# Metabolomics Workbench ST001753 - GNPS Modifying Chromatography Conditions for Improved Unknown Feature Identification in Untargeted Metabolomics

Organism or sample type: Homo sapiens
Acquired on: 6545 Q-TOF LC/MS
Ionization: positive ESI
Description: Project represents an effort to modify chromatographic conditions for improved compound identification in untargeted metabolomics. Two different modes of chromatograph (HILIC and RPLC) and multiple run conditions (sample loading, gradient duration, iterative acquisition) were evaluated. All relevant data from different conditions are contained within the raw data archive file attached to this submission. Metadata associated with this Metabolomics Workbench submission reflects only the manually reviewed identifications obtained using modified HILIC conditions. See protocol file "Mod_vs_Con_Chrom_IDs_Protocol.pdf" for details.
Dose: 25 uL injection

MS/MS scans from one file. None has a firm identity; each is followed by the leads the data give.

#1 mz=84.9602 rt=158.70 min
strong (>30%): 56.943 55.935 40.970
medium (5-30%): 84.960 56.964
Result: Reads as inorganic or metal-containing ion.

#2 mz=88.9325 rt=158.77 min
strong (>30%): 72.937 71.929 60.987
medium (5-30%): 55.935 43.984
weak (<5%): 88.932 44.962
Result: Reads as inorganic or metal-containing ion.

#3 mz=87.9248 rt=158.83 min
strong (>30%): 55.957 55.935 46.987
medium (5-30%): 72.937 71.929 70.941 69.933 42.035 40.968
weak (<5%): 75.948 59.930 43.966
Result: Reads as inorganic or metal-containing ion.

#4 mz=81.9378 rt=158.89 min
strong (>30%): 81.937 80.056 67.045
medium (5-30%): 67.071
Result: Reads as inorganic or metal-containing ion. This scan alone may not settle the call.

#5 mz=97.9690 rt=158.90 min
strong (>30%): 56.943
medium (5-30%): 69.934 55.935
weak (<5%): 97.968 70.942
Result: Reads as inorganic or metal-containing ion.

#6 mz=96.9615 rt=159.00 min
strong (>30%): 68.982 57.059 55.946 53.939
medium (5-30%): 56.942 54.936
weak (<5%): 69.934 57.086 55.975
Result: Reads as inorganic or metal-containing ion.

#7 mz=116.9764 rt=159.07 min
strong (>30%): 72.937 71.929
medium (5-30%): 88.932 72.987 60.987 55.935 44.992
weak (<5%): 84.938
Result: Reads as inorganic or metal-containing ion.

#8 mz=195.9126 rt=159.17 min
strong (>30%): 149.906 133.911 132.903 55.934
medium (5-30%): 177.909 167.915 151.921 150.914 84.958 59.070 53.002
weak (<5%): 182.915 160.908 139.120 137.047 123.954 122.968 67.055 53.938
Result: Reads as inorganic or metal-containing ion.
